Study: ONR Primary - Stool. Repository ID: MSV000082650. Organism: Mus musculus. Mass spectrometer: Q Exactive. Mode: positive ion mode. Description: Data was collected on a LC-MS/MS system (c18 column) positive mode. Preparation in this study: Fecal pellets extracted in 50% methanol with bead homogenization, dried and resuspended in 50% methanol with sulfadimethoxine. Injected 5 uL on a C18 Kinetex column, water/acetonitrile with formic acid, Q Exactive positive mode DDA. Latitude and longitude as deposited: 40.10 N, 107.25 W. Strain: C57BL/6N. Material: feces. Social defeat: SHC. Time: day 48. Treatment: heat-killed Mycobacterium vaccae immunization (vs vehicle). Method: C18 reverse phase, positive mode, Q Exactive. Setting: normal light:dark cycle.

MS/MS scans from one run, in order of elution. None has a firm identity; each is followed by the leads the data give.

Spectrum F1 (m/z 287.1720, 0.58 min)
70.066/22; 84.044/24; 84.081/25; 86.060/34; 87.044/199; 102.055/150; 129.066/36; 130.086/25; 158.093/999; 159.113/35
By mass alone: 158.093 C6H12N3O2+, 102.055 C4H8NO2+, 87.044 C4H7O2+. No confident formula. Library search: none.

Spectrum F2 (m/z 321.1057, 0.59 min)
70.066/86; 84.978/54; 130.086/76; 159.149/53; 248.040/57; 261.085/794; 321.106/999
Ion formula probably C13H18N2NaO6+. A better scan would help confirm this.
Peak assignments: 70.066 = C4H8N+ | 130.086 = C6H12NO2+ | 261.085 = C11H14N2NaO4+ | 321.106 = C13H18N2NaO6+ (precursor)

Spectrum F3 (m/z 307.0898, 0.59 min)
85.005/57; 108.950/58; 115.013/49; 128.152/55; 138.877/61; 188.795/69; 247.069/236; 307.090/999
Ion formula probably C12H16N2NaO6+. A better scan would help confirm this.
Peak assignments: 115.013 = C3H3N2O3+ | 247.069 = C10H12N2NaO4+ | 307.090 = C12H16N2NaO6+ (precursor)

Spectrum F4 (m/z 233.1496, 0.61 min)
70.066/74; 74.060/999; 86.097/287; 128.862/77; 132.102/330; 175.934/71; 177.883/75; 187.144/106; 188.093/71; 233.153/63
C10H21N2O4+; most likely C10H20N2O4 as [M+H]+. No structure assigned.
Chance of each structure for C10H20N2O4 [M+H]+: Threonylleucine, CC(C)CC(NC(=O)C(N)C(C)O)C(=O)O (0.30) | Thr-Ile, CCC(C)C(NC(=O)C(N)C(C)O)C(=O)O (0.10) | not listed (0.60)
Peak assignments: 70.066 = C4H8N+ | 74.060 = C3H8NO+ | 86.097 = C5H12N+ | 132.102 = C6H14NO2+ | 187.144 = C9H19N2O2+

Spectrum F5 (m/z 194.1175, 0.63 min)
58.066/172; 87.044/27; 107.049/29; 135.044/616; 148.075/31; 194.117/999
Tentatively (4-carboxyphenyl)methyl-trimethylazanium, C[N+](C)(C)Cc1ccc(C(=O)O)cc1 (C11H16NO2, [M]+).
Chance of each structure for C11H16NO2 [M]+: (4-carboxyphenyl)methyl-trimethylazanium, C[N+](C)(C)Cc1ccc(C(=O)O)cc1 (0.58) | (3-carboxyphenyl)methyl-trimethylazanium, C[N+](C)(C)Cc1cccc(C(=O)O)c1 (0.06) | not listed (0.36)
Peak assignments: 58.066 = C3H8N+ | 87.044 = C4H7O2+ | 107.049 = C7H7O+ | 135.044 = C8H7O2+ | 148.075 = C9H10NO+ | 194.117 = C11H16NO2+ (precursor)

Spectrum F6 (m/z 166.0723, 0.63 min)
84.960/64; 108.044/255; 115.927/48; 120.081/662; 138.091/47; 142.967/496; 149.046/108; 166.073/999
Ion formula probably C6H8N5O+.

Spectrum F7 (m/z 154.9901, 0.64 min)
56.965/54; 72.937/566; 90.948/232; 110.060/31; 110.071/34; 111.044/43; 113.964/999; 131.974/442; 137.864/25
Likely inorganic or metal-containing ion.

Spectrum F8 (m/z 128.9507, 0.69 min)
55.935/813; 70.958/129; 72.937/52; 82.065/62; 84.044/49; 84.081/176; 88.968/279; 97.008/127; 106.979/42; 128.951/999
Likely inorganic or metal-containing ion.

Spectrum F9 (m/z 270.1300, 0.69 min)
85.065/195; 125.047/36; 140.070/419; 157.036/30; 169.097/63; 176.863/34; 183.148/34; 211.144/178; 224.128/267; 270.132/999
By mass alone: 85.065 C5H9O+. No confident formula. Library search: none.

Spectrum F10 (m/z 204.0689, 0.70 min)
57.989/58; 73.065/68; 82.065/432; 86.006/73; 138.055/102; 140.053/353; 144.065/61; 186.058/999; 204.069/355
C8H14NO3S+; most likely C8H13NO3S as [M+H]+. No structure assigned. A better scan would help confirm this.
Peak assignments: 73.065 = C4H9O+ | 82.065 = C5H8N+ | 86.006 = C3H4NS+ | 138.055 = C7H8NO2+ | 140.053 = C7H10NS+ | 144.065 = C6H10NO3+ | 186.058 = C8H12NO2S+ | 204.069 = C8H14NO3S+ (precursor)

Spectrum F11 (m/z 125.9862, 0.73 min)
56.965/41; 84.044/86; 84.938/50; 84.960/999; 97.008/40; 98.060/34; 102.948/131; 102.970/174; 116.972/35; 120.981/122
Reads as calcium adduct ion (CaC3H4NO2+).

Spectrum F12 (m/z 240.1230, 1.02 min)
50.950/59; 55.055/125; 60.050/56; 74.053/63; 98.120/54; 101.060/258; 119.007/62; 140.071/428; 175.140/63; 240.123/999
Ion formula probably C12H18NO4+.
Peak assignments: 55.055 = C4H7+ | 101.060 = C5H9O2+ | 140.071 = C7H10NO2+ | 240.123 = C12H18NO4+ (precursor)

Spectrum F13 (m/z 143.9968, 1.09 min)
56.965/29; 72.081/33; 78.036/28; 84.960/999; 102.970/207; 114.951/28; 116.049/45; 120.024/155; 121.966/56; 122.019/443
Likely inorganic or metal-containing ion. A better scan would help confirm this.

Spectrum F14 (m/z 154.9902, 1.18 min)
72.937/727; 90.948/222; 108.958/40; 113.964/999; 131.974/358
Likely inorganic or metal-containing ion.

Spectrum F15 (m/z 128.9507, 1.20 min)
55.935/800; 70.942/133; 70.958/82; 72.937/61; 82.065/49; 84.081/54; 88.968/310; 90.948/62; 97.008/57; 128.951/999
Likely inorganic or metal-containing ion.

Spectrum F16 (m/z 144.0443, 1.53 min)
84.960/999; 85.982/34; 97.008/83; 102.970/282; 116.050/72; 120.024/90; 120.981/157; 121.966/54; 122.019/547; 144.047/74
Ion formula probably C9H6NO+. A better scan would help confirm this. Some main peaks are unassigned, so the spectrum may be mixed.

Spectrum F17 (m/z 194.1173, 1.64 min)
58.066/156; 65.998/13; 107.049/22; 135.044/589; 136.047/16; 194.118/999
Tentatively (4-carboxyphenyl)methyl-trimethylazanium, C[N+](C)(C)Cc1ccc(C(=O)O)cc1 (C11H16NO2, [M]+).
Chance of each structure for C11H16NO2 [M]+: (4-carboxyphenyl)methyl-trimethylazanium, C[N+](C)(C)Cc1ccc(C(=O)O)cc1 (0.58) | (3-carboxyphenyl)methyl-trimethylazanium, C[N+](C)(C)Cc1cccc(C(=O)O)c1 (0.06) | not listed (0.36)
Peak assignments: 58.066 = C3H8N+ | 135.044 = C8H7O2+ | 194.118 = C11H16NO2+ (precursor)

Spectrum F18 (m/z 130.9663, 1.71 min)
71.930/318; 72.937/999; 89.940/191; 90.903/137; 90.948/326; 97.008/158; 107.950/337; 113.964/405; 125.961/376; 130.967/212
Likely inorganic or metal-containing ion.

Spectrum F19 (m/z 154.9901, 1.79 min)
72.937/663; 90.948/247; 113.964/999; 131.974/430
Likely inorganic or metal-containing ion.

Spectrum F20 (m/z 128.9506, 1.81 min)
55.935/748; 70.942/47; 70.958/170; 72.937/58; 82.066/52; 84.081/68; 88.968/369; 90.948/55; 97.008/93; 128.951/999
Likely inorganic or metal-containing ion.

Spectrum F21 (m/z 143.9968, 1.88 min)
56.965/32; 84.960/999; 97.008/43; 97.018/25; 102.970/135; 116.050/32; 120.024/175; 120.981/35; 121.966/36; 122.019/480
Likely inorganic or metal-containing ion. A better scan would help confirm this.

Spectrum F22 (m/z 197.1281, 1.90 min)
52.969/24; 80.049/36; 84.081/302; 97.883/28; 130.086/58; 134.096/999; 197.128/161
Likely alpha-Amino-1H-pyrrole-1-hexanoic acid, NC(CCCCn1cccc1)C(=O)O (C10H16N2O2, [M+H]+).
Chance of each structure for C10H16N2O2 [M+H]+: alpha-Amino-1H-pyrrole-1-hexanoic acid, NC(CCCCn1cccc1)C(=O)O (0.72) | not listed (0.28)
Peak assignments: 84.081 = C5H10N+ | 130.086 = C6H12NO2+ | 134.096 = C9H12N+ | 197.128 = C10H17N2O2+ (precursor)

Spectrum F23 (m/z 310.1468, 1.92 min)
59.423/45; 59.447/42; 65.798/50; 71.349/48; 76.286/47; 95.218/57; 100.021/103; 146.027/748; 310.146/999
Ion formula probably C16H24NO3S+. A better scan would help confirm this.
Chance of each structure for C16H23NO3S [M+H]+: CCC(C)(C)c1ccc(OCC2NC(C(=O)O)CS2)cc1 (0.16) | Cc1ccc(C(C)(C)C)c(OCC2NC(C(=O)O)CS2)c1 (0.05) | not listed (0.79)
Peak assignments: 100.021 = C4H6NS+ | 146.027 = C5H8NO2S+ | 310.146 = C16H24NO3S+ (precursor)

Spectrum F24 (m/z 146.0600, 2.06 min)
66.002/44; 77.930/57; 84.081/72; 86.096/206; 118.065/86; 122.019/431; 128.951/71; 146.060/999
Ion formula probably C9H8NO+. A better scan would help confirm this.

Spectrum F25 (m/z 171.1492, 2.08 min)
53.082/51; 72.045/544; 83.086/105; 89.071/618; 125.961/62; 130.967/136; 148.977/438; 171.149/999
[M+H]+ of C9H18N2O; a weak lead is 3-Cyclohexyl-1,1-dimethylurea, CN(C)C(=O)NC1CCCCC1 or something close to it.
Chance of each structure for C9H18N2O [M+H]+: 3-Cyclohexyl-1,1-dimethylurea, CN(C)C(=O)NC1CCCCC1 (0.46) | not listed (0.54)
Peak assignments: 72.045 = C3H6NO+ | 83.086 = C6H11+ | 89.071 = C3H9N2O+ | 171.149 = C9H19N2O+ (precursor)

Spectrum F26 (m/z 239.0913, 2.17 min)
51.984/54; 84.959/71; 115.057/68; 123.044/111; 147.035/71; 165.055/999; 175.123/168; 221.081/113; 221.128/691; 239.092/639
Ion formula probably C12H15O5+. The call may need more than this one scan.
Peak assignments: 123.044 = C7H7O2+ | 165.055 = C9H9O3+ | 221.081 = C12H13O4+ | 239.092 = C12H15O5+ (precursor)

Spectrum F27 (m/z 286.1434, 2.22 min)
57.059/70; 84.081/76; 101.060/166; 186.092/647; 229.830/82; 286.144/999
C17H20NO3+; most likely C17H19NO3 as [M+H]+. No structure assigned.
Peak assignments: 84.081 = C5H10N+ | 101.060 = C5H9O2+ | 186.092 = C12H12NO+ | 286.144 = C17H20NO3+ (precursor)

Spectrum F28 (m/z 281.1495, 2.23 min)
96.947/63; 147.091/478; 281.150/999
Ion formula probably C14H21N2O4+. A better scan would help confirm this.
Peak assignments: 147.091 = C9H11N2+ | 281.150 = C14H21N2O4+ (precursor)

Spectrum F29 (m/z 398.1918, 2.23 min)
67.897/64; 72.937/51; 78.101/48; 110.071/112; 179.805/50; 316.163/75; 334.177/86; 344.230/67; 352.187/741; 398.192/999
Losses from the precursor: CH2O2 to 352.187, CH2O2 + H2O to 334.177. Formula candidates: C18H28N3O7+ (score 0.50, explains 50%). Top candidate: [M+H]+ of C18H27N3O7. Assuming C18H28N3O7+: assigned ions: 352.187 C17H26N3O5+, 110.071 C5H8N3+. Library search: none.

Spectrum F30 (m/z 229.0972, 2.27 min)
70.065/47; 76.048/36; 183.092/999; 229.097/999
C13H13N2O2+; most likely C13H12N2O2 as [M+H]+. No structure assigned.
Peak assignments: 70.065 = C4H8N+ | 183.092 = C12H11N2+ | 229.097 = C13H13N2O2+ (precursor)
